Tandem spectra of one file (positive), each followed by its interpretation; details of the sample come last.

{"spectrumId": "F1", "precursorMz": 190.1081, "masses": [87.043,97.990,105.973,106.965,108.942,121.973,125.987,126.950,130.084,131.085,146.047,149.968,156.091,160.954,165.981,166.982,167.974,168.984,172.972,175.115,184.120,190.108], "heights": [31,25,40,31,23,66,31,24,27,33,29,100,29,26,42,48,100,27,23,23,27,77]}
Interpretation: Tentative composition C8H16NO4+. Some main peaks are unassigned, so the spectrum may be mixed. RT 1.8 min.

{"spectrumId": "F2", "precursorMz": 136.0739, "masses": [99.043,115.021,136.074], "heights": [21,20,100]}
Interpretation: Tentative composition C6H11NNaO+. A better scan would help confirm this. RT 1.6 min.

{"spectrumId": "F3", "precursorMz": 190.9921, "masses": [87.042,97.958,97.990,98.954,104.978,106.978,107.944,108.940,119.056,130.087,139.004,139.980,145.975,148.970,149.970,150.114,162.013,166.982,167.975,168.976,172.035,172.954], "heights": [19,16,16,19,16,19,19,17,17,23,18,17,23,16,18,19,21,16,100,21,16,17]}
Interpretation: Not annotated. RT 1.8 min.

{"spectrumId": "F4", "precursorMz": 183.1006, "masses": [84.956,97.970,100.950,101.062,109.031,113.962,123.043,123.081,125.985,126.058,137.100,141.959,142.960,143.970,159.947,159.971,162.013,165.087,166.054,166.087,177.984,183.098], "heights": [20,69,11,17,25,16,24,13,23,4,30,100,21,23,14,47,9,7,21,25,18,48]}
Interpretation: Tentative composition C10H15O3+. A better scan would help confirm this. Some main peaks are unassigned, so the spectrum may be mixed. RT 1.7 min.

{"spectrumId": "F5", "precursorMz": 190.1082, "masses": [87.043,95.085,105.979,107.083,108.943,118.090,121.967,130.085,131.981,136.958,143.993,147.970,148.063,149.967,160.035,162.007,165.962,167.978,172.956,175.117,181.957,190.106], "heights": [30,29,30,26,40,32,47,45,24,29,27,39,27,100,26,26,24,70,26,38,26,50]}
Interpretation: Fragment formulas: 130.085 C6H12NO2+, 95.085 C7H11+. Tentative composition C8H16NO4+. Some main peaks are unassigned, so the spectrum may be mixed. RT 1.7 min.

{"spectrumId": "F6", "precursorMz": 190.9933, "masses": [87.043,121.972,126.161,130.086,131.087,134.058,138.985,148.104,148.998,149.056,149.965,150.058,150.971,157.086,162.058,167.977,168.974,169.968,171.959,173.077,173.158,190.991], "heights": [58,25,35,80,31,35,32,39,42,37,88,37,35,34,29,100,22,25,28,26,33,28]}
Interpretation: Not annotated. RT 1.7 min.

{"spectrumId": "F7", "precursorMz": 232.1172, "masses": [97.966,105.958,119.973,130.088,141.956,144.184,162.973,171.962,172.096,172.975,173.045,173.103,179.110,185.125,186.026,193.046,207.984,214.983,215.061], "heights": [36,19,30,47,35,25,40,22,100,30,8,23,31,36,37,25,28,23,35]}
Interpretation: Losses from the precursor: C2H4O2 to 172.096. Tentative composition C10H18NO5+. A better scan would help confirm this. Some main peaks are unassigned, so the spectrum may be mixed. RT 1.5 min.

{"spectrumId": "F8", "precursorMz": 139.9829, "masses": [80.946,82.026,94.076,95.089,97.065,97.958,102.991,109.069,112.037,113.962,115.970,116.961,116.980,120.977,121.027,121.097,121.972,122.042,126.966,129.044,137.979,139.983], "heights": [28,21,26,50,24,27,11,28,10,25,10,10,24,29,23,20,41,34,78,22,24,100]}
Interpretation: Losses from the precursor: H2O to 121.972. RT 1.7 min.

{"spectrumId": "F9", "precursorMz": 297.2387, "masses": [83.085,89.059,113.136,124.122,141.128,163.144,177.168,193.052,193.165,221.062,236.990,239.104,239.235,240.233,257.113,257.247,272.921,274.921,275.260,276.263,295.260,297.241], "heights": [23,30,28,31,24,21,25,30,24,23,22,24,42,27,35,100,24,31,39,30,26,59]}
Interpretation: Fragments with one fitting formula: 163.144 C7H19N2O2+, 89.059 C4H9O2+, 83.085 C6H11+. RT 1.6 min.

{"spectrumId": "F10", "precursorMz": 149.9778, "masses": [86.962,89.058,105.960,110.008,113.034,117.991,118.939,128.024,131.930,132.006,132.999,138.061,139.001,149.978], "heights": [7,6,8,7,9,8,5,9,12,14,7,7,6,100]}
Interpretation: Tentative composition C4H5ClNOS+. RT 1.7 min.

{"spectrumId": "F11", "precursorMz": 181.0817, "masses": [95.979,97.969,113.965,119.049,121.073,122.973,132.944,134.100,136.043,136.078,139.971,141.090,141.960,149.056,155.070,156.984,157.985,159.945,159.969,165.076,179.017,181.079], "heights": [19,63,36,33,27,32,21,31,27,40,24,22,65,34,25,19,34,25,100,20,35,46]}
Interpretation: Losses from the precursor: CH4O to 149.056. RT 1.8 min.

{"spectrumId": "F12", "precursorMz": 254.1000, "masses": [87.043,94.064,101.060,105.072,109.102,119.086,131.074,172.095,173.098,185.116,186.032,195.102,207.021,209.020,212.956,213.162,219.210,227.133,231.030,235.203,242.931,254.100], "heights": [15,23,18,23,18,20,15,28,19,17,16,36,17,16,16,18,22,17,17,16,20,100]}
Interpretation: Tentative composition C10H17NNaO5+. Another ion of the same compound would help confirm this. Some main peaks are unassigned, so the spectrum may be mixed. RT 1.6 min.

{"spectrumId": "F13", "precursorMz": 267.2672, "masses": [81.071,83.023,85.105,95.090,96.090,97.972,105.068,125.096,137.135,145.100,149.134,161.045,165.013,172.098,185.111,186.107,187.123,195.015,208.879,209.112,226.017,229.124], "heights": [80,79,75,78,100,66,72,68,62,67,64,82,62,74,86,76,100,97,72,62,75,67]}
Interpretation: Tentative composition C18H35O+. A better scan would help confirm this. Some main peaks are unassigned, so the spectrum may be mixed. RT 1.5 min.

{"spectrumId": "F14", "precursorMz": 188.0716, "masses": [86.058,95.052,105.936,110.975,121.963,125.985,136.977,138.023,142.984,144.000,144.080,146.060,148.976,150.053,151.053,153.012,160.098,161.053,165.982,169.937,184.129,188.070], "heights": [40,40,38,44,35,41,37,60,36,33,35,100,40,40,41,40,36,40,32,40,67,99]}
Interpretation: Losses from the precursor: C2H2O to 146.060. Tentative composition C11H10NO2+. A better scan would help confirm this. Some main peaks are unassigned, so the spectrum may be mixed. RT 1.6 min.

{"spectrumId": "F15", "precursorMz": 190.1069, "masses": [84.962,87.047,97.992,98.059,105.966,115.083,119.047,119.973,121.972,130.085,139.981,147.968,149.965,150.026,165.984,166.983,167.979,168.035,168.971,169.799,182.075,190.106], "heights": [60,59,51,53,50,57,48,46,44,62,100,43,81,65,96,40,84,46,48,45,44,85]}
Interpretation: Losses from the precursor: C2H4O2 to 130.085. RT 1.8 min.

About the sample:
Sample origin: Homo sapiens
Acquired on: maXis
Preparation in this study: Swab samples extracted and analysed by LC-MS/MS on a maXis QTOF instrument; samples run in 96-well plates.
Sample: material: skin of right hand
Dataset: Amazon skin and environmental samples
Keywords: Amazon, skin, environment
Accession: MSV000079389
